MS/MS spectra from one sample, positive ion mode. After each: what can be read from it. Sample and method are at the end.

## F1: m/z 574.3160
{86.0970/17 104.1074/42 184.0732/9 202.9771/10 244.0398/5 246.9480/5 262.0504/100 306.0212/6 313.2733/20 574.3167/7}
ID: By mass alone: 104.1074 C5H14NO+, 86.0970 C5H12N+. Commonly read as 104.1074 (choline), though other structures fit. Retention 837 s.

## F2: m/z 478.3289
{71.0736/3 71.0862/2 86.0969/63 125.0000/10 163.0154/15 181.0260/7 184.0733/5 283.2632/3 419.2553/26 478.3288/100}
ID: Likely the lipid LPC 16:0 (C24H50NO7P, [M+H-H2O]+). Retention 837 s.
Peak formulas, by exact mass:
m/z 478.3288 precursor
m/z 283.2632 C18H35O2+
m/z 184.0733 C5H15NO4P+
m/z 181.0260 C5H10O5P+
m/z 163.0154 C5H8O4P+
m/z 125.0000 C2H6O4P+
m/z 86.0969 C5H12N+

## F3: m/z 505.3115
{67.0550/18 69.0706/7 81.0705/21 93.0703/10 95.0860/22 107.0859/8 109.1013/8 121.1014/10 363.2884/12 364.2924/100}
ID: Ion formula C25H47NO7P+; adduct and structure open. The selected precursor is its M+1 isotope peak. Retention 837 s.

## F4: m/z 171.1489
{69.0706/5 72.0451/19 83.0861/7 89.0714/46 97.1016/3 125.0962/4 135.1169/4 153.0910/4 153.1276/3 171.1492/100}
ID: Tentatively 3-Cyclohexyl-1,1-dimethylurea, CN(C)C(=O)NC1CCCCC1 or a related isomer (C9H18N2O, [M+H]+). Retention 840 s.
Peak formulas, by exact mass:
m/z 171.1492 precursor
m/z 125.0962 C8H13O+ (CH6N2 lost)
m/z 97.1016 C7H13+ (C2H6N2O lost)
m/z 89.0714 C3H9N2O+ (C6H10 lost)
m/z 83.0861 C6H11+ (C3H8N2O lost)
m/z 72.0451 C3H6NO+ (C6H13N lost)
m/z 69.0706 C5H9+
Structure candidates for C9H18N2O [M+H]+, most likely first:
0.30 3-Cyclohexyl-1,1-dimethylurea, CN(C)C(=O)NC1CCCCC1
0.70 not listed

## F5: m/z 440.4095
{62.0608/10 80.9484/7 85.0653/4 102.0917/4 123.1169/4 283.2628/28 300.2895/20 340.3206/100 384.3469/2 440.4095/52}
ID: Likely formula C27H53NO3 ([M+H]+, ion C27H54NO3+). Retention 840 s.

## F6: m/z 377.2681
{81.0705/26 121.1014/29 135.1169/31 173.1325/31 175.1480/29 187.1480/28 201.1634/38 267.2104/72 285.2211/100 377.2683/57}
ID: Ion formula C23H37O4+; adduct and structure open. Retention 840 s.
Peak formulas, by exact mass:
m/z 377.2683 precursor
m/z 201.1634 C15H21+
m/z 187.1480 C14H19+
m/z 175.1480 C13H19+
m/z 173.1325 C13H17+
m/z 135.1169 C10H15+
m/z 121.1014 C9H13+
m/z 81.0705 C6H9+

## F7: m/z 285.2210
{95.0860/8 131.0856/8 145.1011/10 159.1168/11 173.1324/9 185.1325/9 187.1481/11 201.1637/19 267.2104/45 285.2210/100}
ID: Ion formula C20H29O+; adduct and structure open. Class: Fatty Acyls. Retention 843 s.
Peak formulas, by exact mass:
m/z 285.2210 precursor
m/z 201.1637 C15H21+ (C5H8O lost)
m/z 187.1481 C14H19+ (C6H10O lost)
m/z 185.1325 C14H17+
m/z 173.1324 C13H17+
m/z 159.1168 C12H15+
m/z 145.1011 C11H13+
m/z 131.0856 C10H11+
m/z 95.0860 C7H11+

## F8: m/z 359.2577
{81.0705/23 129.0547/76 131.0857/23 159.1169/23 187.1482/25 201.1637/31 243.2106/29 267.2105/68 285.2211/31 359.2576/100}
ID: Likely the lipid MG 20:5 (C23H36O4, [M+H-H2O]+). Retention 843 s.
Peak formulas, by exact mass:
m/z 359.2576 precursor
m/z 243.2106 C18H27+
m/z 201.1637 C15H21+
m/z 187.1482 C14H19+
m/z 159.1169 C12H15+
m/z 131.0857 C10H11+
m/z 129.0547 C6H9O3+
m/z 81.0705 C6H9+

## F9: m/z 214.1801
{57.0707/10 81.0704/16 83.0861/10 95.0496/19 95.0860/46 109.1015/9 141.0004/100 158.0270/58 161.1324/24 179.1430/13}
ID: Likely formula C12H20O2 ([M+NH4]+, ion C12H24NO2+). Some main peaks are unassigned, so the spectrum may be mixed. Retention 844 s.

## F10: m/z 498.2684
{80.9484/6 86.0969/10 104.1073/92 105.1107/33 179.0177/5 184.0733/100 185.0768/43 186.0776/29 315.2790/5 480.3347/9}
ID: By mass alone: 104.1073 C5H14NO+, 86.0969 C5H12N+. Commonly read as 104.1073 (choline), though other structures fit. Retention 844 s.

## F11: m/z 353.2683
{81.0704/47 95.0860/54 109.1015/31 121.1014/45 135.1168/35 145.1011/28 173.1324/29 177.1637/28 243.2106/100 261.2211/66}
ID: Tentatively the lipid MG 18:3 (C21H36O4, [M+H]+). Retention 847 s.
Peak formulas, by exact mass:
m/z 261.2211 C18H29O+ (C3H8O3 lost)
m/z 243.2106 C18H27+
m/z 177.1637 C13H21+
m/z 173.1324 C13H17+
m/z 145.1011 C11H13+
m/z 135.1168 C10H15+
m/z 121.1014 C9H13+
m/z 109.1015 C8H13+
m/z 95.0860 C7H11+
m/z 81.0704 C6H9+

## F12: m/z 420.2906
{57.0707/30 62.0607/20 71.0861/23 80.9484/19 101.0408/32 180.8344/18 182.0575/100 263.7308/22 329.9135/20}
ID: By mass alone: 71.0861 C5H11+, 62.0607 C2H8NO+. Retention 849 s.

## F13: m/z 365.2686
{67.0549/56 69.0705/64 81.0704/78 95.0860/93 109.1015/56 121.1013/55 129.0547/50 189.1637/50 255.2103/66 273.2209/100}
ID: Ion formula C22H37O4+; adduct and structure open. Retention 850 s.
Peak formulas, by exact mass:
m/z 189.1637 C14H21+
m/z 129.0547 C6H9O3+
m/z 121.1013 C9H13+
m/z 109.1015 C8H13+
m/z 95.0860 C7H11+
m/z 81.0704 C6H9+
m/z 69.0705 C5H9+
m/z 67.0549 C5H7+

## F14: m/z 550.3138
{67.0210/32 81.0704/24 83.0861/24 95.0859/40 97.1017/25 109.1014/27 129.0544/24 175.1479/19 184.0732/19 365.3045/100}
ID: Ion formula C26H49NO9P+; adduct and structure open. Class: Glycerophospholipids. Retention 850 s.
Peak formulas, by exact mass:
m/z 184.0732 C5H15NO4P+
m/z 175.1479 C13H19+
m/z 129.0544 C6H9O3+
m/z 109.1014 C8H13+
m/z 97.1017 C7H13+
m/z 95.0859 C7H11+
m/z 83.0861 C6H11+
m/z 81.0704 C6H9+

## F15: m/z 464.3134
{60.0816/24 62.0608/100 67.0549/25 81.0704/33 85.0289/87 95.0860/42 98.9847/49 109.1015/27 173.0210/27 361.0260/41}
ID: Tentatively the lipid LPE O-18:2 (C23H46NO6P, [M+H]+). Retention 850 s.
Peak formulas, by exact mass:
m/z 173.0210 C3H10O6P+
m/z 109.1015 C8H13+
m/z 98.9847 H4O4P+
m/z 95.0860 C7H11+
m/z 85.0289 C4H5O2+
m/z 81.0704 C6H9+
m/z 67.0549 C5H7+
m/z 62.0608 C2H8NO+
m/z 60.0816 C3H10N+

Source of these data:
Source given for the study: Bathymodiolus antarcticus|1684310
Mass spectrometer: Q Exactive
Preparation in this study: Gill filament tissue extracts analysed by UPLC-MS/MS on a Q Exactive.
Study design: Spatial metabolomics of deep-sea mussel gill tissue hosting intracellular symbiotic bacteria. The UPLC-MS/MS assay profiles gill filament extracts from several Bathymodiolus and related mussel species, alongside blanks.
Sample: material: gill filament
Study: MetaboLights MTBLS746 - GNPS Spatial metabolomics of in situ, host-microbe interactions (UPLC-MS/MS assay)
